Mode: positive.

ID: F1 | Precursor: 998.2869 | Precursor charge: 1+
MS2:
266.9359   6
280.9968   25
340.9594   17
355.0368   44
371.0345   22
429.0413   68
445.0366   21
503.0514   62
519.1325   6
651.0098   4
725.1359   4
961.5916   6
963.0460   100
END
Likely siloxane background ion. A better scan would help confirm this. (p = 0.93). Observed at 19.1 min.

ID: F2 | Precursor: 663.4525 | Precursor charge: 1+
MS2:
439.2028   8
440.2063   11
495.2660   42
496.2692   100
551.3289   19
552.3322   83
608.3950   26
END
Assigned ions: 551.3289 C34H48O4P+, 495.2660 C30H40O4P+, 439.2028 C26H32O4P+. Tentatively Tris(2,4-di-tert-butylphenyl)phosphate, CC(C)(C)c1ccc(OP(=O)(Oc2ccc(C(C)(C)C)cc2C(C)(C)C)Oc2ccc(C(C)(C)C)cc2C(C)(C)C)c(C(C)(C)C)c1 (C42H63O4P, [M+H]+). Observed at 21.0 min.

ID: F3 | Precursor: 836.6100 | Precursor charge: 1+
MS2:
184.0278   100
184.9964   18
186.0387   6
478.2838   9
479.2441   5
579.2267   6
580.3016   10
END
Tentative composition C44H86NO13+. A better scan would help confirm this. Some main peaks are unassigned, so the spectrum may be mixed. Observed at 20.2 min.

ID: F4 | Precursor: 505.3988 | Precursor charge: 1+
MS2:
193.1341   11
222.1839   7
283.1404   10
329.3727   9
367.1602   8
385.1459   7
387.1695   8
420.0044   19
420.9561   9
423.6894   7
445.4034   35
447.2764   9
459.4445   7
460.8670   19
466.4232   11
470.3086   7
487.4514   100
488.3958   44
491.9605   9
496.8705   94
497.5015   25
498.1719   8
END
Tentative composition C30H53N2O4+. Observed at 19.5 min.

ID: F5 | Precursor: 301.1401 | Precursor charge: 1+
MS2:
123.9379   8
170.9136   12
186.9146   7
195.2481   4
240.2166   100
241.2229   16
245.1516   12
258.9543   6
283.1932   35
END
Tentative composition C16H22NaO4+. A better scan would help confirm this. Observed at 20.8 min.

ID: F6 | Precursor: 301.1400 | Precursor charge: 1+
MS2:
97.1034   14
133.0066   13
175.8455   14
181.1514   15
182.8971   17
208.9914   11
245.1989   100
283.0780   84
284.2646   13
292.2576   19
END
The ion is C16H22NaO4+. This ion alone may not settle the call. Observed at 19.7 min.

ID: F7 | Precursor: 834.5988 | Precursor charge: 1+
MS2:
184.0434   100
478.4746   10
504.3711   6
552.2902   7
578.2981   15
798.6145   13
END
Tentative composition C48H85NO8P+. (p = 0.71). Observed at 20.3 min.

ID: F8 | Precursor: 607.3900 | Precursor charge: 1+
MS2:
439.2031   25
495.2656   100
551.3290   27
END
Losses from the precursor: C4H8 to 551.3290. Likely formula C38H55O4P ([M+H]+, ion C38H56O4P+). Likely class: Organic phosphoric acids and derivatives. (p = 0.88). Observed at 21.1 min.
Ranked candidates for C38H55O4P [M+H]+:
CC(C)(C)c1ccc(OP(=O)(Oc2ccc(C(C)(C)C)cc2C(C)(C)C)Oc2ccc(C(C)(C)C)cc2C(C)(C)C)cc1 (in silico) (16%)
(2-tert-butylphenyl) bis(2,4-ditert-butylphenyl) phosphate, CC(C)(C)c1ccc(OP(=O)(Oc2ccccc2C(C)(C)C)Oc2ccc(C(C)(C)C)cc2C(C)(C)C)c(C(C)(C)C)c1 (4%)
not listed (80%)

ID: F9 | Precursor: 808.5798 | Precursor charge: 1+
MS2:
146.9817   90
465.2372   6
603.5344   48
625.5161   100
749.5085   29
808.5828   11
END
Losses from the precursor: C3H9N to 749.5085. Tentative composition C44H84NNaO8P+. Likely class: Glycerophospholipids. (p = 0.64). Observed at 20.8 min.

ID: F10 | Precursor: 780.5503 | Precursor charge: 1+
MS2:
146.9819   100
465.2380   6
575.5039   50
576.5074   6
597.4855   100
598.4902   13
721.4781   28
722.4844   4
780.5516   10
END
Losses from the precursor: C3H9N to 721.4781. Likely formula C42H80NO8P ([M+Na]+, ion C42H80NNaO8P+). Likely class: Glycerophospholipids. (p = 0.83). Observed at 18.9 min.

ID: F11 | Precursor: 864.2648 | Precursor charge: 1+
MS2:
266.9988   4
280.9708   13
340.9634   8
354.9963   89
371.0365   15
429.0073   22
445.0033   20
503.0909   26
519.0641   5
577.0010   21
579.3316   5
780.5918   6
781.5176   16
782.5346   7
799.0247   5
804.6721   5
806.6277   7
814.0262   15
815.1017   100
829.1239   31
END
Likely siloxane background ion. A better scan would help confirm this. (p = 0.93). Observed at 18.9 min.

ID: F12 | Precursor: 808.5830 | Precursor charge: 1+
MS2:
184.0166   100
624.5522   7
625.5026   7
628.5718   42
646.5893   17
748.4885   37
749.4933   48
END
Tentatively the lipid PC 38:5 (C46H82NO8P, [M+H]+). A better scan would help confirm this. (p = 0.69). Observed at 19.5 min.

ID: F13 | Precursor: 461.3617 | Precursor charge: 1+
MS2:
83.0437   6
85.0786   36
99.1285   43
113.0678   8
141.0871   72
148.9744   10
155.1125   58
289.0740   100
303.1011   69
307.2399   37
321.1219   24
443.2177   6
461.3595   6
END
The ion is C29H49O4+. A better scan would help confirm this. Some main peaks are unassigned, so the spectrum may be mixed. Observed at 19.4 min.

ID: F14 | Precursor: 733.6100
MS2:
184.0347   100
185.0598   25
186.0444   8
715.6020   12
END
Losses from the precursor: H2O to 715.6020. Tentative composition C42H86O7P+. A better scan would help confirm this. Some main peaks are unassigned, so the spectrum may be mixed. Observed at 20.3 min.

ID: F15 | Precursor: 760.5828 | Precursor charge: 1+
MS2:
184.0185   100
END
The ion is C42H83NO8P+. A better scan would help confirm this. Some main peaks are unassigned, so the spectrum may be mixed. Observed at 20.9 min.

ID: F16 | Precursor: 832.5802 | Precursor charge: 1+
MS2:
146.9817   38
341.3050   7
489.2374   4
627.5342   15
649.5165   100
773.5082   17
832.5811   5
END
Losses from the precursor: C3H9N to 773.5082. Assigned ions: 773.5082 C43H75NaO8P+, 627.5342 C41H71O4+, 146.9817 C2H5NaO4P+. Tentatively the lipid PC 38:4 (C46H84NO8P, [M+Na]+). (p = 0.50). Observed at 20.6 min.

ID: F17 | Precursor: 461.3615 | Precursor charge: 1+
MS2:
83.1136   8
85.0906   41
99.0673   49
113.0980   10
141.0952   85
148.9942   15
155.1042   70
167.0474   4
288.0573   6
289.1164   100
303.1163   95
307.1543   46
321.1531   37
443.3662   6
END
The ion is C29H49O4+. A better scan would help confirm this. Some main peaks are unassigned, so the spectrum may be mixed. Observed at 20.9 min.

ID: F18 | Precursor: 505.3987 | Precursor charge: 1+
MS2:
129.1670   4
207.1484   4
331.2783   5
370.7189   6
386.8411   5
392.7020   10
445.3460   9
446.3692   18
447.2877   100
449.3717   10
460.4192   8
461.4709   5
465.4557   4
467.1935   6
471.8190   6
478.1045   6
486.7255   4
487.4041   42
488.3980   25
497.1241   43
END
Tentative composition C30H53N2O4+. A better scan would help confirm this. Some main peaks are unassigned, so the spectrum may be mixed. Observed at 20.6 min.

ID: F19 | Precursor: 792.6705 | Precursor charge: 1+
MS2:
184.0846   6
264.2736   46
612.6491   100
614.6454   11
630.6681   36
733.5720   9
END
The ion is C48H90NO7+. A better scan would help confirm this. Observed at 19.9 min.

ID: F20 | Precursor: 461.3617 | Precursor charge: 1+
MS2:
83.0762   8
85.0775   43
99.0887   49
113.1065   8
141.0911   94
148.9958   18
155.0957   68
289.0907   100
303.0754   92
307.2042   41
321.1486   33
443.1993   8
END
The ion is C29H49O4+. A better scan would help confirm this. Some main peaks are unassigned, so the spectrum may be mixed. Observed at 20.0 min.

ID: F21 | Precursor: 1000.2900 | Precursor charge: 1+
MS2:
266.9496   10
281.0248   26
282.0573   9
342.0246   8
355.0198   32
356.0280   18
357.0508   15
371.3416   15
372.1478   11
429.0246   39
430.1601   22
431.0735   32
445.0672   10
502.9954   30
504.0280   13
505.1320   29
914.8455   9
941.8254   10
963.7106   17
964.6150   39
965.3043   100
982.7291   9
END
Likely siloxane background ion. A better scan would help confirm this. (p = 0.93). Observed at 19.2 min.

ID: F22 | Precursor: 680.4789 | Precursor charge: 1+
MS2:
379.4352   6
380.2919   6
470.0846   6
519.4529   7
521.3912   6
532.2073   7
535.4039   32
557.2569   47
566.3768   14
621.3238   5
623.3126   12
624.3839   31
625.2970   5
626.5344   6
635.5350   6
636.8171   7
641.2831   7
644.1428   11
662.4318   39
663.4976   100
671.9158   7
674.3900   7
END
Tentative composition C42H67NO4P+. This ion alone may not settle the call. Observed at 21.1 min.

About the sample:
Mass spectrometer: LTQ Velos ETD
Method: lipidomics LC-MS/MS positive mode
Run type: pooled QC
Title: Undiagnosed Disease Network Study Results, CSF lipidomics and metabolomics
